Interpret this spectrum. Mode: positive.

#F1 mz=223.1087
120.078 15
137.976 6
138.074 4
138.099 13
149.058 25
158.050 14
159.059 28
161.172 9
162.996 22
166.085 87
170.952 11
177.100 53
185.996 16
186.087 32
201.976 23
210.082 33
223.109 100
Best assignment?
[M+H]+ of C11H14N2O3; a weak lead is Glycyl-phenylalanine, NCC(=O)NC(Cc1ccccc1)C(=O)O or something close to it. Eluted at 75 s.

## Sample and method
Sample origin: Homo sapiens
Mass spectrometer: maXis
Material: facial skin swab
Extract: ethanol-water 1:1
Clinical group: healthy
Method: C18 reverse phase, ESI positive, maXis
Data set: Shiseido skin samples
Repository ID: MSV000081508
